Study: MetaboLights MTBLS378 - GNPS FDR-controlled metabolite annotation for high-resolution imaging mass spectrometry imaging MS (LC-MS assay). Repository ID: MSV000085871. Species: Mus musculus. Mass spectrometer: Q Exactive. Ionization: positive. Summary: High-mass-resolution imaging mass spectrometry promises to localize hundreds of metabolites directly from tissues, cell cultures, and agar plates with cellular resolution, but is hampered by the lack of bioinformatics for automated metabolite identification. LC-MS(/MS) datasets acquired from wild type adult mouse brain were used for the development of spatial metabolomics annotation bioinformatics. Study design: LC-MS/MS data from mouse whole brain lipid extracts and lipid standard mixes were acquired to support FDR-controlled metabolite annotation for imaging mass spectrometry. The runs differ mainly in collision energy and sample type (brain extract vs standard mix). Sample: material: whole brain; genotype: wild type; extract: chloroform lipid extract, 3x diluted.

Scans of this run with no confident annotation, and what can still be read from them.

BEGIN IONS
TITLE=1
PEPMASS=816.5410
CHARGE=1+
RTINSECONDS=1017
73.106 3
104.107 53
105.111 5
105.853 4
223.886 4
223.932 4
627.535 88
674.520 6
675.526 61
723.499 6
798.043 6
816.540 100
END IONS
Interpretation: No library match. Formula: undetermined. Losses from the precursor: C2H8NO4P to 675.526. Fragments with one fitting formula: 104.107 C5H14NO+. Commonly read as 104.107 (choline), though other structures fit.

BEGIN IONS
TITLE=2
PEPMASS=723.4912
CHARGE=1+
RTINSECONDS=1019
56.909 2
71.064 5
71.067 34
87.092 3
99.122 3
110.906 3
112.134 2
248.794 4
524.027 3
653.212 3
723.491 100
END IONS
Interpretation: Ion formula C39H73NaO8P+; adduct and structure open. A better scan would help confirm this.

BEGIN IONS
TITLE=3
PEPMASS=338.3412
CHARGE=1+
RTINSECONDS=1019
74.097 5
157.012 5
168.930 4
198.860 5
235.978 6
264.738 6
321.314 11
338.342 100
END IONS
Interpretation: A weak lead: FA 22:1 amide, C22H43NO, [M+H]+.

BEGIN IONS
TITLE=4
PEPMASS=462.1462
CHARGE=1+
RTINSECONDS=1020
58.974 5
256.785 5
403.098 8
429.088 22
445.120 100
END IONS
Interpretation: Likely siloxane background ion. A better scan would help confirm this. (p = 0.92)

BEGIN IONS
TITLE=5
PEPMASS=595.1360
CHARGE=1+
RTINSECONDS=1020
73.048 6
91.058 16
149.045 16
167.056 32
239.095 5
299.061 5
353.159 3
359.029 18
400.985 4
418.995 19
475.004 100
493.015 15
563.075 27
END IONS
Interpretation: Likely siloxane background ion. (p = 0.95)

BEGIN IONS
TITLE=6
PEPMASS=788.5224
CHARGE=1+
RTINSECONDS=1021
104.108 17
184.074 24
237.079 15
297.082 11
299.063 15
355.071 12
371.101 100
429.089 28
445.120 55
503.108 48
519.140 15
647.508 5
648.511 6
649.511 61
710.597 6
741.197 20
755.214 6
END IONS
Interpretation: Ion formula probably C45H75NO8P+. A better scan would help confirm this.

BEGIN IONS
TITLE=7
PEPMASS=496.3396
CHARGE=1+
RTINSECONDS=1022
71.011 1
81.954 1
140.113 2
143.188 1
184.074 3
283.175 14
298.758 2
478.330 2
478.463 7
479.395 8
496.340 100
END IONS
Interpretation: Ion formula C24H51NO7P+; adduct and structure open. A better scan would help confirm this.

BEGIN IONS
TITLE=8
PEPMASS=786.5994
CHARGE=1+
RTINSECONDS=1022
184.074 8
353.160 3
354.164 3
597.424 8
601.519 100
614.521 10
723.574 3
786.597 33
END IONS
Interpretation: Ion formula probably C44H85NO8P+. (p = 0.79).
Peak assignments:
  786.597 C44H85NO8P+ (precursor)
  601.519 C39H69O4+
  184.074 C5H15NO4P+

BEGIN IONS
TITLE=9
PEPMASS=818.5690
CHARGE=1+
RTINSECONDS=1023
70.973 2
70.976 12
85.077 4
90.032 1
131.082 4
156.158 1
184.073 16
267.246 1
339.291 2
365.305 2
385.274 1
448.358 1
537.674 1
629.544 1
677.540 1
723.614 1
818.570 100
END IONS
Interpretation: Ion formula probably C47H81NO8P+. (p = 0.79).
Peak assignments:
  818.570 C47H81NO8P+ (precursor)
  365.305 C23H41O3+
  339.291 C21H39O3+
  184.073 C5H15NO4P+

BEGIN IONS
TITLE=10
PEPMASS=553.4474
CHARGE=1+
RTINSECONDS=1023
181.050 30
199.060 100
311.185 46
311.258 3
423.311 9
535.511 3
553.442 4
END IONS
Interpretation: Likely formula C33H60O6 ([M+H]+, ion C33H61O6+). (p = 0.75).
Peak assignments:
  553.442 C33H61O6+ (precursor)
  423.311 C25H43O5+
  311.185 C17H27O5+
  199.060 C9H11O5+
  181.050 C9H9O4+
Candidates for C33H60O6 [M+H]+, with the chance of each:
  tris(2-ethylhexyl) cyclohexane-1,2,4-tricarboxylate, CCCCC(CC)COC(=O)C1CCC(C(=O)OCC(CC)CCCC)C(C(=O)OCC(CC)CCCC)C1 18%
  tris(2-ethylhexyl) cyclohexane-1,2,3-tricarboxylate, CCCCC(CC)COC(=O)C1CCCC(C(=O)OCC(CC)CCCC)C1C(=O)OCC(CC)CCCC 6%
  trioctyl cyclohexane-1,3,5-tricarboxylate, CCCCCCCCOC(=O)C1CC(C(=O)OCCCCCCCC)CC(C(=O)OCCCCCCCC)C1 4%
  tris(2-ethylhexyl) cyclohexane-1,3,5-tricarboxylate, CCCCC(CC)COC(=O)C1CC(C(=O)OCC(CC)CCCC)CC(C(=O)OCC(CC)CCCC)C1 4%
  tris(6-methylheptyl) cyclohexane-1,3,5-tricarboxylate, CC(C)CCCCCOC(=O)C1CC(C(=O)OCCCCCC(C)C)CC(C(=O)OCCCCCC(C)C)C1 3%
  not listed 65%

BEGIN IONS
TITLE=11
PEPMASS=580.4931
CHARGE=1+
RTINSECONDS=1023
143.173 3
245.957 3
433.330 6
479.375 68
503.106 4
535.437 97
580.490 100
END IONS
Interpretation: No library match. Tentative formulas, best first: C35H66NO5+ (score 0.37, explains 70%). Losses from the precursor: C2H7N to 535.437.

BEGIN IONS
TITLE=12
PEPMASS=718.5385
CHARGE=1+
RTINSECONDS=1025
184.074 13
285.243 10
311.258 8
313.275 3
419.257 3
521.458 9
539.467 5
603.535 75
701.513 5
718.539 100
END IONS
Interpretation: Ion formula probably C39H77NO8P+. Another ion of the same compound would help confirm this. (p = 0.83).
Peak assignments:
  718.539 C39H77NO8P+ (precursor)
  701.513 C39H74O8P+ (NH3 lost)
  539.467 C33H63O5+
  521.458 C33H61O4+
  311.258 C19H35O3+
  285.243 C17H33O3+
  184.074 C5H15NO4P+

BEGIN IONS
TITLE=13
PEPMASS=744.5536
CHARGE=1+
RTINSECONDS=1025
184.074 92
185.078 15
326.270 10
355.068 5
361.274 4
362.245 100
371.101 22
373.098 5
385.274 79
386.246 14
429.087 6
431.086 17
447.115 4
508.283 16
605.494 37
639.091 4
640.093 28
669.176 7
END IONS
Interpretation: Ion formula probably C41H79NO8P+. (p = 0.85).
Peak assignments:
  605.494 C34H70O6P+
  326.270 C19H36NO3+
  184.074 C5H15NO4P+

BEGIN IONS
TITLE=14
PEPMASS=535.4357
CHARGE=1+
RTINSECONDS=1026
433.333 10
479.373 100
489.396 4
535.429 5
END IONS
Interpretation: Likely formula C33H58O5 ([M+H]+, ion C33H59O5+). Likely class: Benzene and substituted derivatives. A better scan would help confirm this. (p = 0.89).
Peak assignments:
  479.373 C29H51O5+ (C4H8 lost)
  433.333 C27H45O4+

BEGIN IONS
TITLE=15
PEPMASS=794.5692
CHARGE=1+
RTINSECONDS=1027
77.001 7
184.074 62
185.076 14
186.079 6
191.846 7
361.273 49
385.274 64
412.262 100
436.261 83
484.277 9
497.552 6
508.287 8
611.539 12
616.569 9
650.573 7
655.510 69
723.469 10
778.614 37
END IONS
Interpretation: Ion formula probably C45H81NO8P+. (p = 0.82).
Peak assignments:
  650.573 C40H76NO5+
  616.569 C40H74NO3+
  611.539 C41H71O3+
  361.273 C23H37O3+
  184.074 C5H15NO4P+

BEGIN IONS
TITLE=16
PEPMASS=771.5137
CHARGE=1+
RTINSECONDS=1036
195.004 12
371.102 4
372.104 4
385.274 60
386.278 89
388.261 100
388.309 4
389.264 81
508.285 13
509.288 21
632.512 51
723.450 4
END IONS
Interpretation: Ion formula probably C40H77NaO10P+.

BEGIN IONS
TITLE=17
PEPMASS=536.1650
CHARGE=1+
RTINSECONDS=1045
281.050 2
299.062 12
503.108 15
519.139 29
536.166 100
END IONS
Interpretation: Likely siloxane background ion. A better scan would help confirm this. (p = 0.93)

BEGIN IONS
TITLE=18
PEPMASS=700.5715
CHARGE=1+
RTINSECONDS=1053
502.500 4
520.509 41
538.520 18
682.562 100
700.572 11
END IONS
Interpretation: Ion formula probably C40H78NO8+. (p = 0.75).
Peak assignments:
  700.572 C40H78NO8+ (precursor)
  682.562 C40H76NO7+ (H2O lost)
  538.520 C34H68NO3+
  520.509 C34H66NO2+

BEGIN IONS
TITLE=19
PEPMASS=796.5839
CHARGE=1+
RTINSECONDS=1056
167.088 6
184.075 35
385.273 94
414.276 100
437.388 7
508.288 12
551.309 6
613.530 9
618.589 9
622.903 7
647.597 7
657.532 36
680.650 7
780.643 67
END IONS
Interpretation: Ion formula probably C45H83NO8P+.
Peak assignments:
  647.597 C42H79O4+

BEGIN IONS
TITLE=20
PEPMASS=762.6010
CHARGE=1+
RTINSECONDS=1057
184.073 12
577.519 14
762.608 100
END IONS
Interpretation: Likely the lipid PC 34:0 (C42H84NO8P, [M+H]+). A better scan would help confirm this. (p = 0.87).
Peak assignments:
  762.608 C42H85NO8P+ (precursor)
  577.519 C37H69O4+
  184.073 C5H15NO4P+

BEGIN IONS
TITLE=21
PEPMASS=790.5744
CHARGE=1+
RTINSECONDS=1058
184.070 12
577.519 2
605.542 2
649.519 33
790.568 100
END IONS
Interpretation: Ion formula probably C46H81NO7P+. Likely class: Glycerophospholipids. (p = 0.85).
Peak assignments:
  790.568 C46H81NO7P+ (precursor)
  577.519 C37H69O4+

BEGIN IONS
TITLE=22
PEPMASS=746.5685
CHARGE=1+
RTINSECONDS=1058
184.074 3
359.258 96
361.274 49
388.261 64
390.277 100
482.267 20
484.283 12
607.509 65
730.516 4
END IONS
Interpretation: Likely the lipid PC 33:1 (C41H80NO8P, [M+H]+). (p = 0.79).
Peak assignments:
  607.509 C34H72O6P+
  361.274 C23H37O3+
  359.258 C23H35O3+

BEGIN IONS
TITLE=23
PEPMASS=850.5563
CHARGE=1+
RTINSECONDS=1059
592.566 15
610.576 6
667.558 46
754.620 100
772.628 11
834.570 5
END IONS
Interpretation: Ion formula C47H81NO10P+; adduct and structure open. A better scan would help confirm this. Much of the strong signal is not assigned to this ion.

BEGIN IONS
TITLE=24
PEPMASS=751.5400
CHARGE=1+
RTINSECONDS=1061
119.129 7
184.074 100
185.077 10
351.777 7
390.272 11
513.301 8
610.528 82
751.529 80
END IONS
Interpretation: Ion formula probably C42H76N2O7P+.

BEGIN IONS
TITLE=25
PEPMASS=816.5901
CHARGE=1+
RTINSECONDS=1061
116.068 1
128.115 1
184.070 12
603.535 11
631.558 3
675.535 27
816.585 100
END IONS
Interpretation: Ion formula probably C48H83NO7P+. Likely class: Glycerophospholipids. A better scan would help confirm this. (p = 0.85).
Peak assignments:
  816.585 C48H83NO7P+ (precursor)
  603.535 C39H71O4+
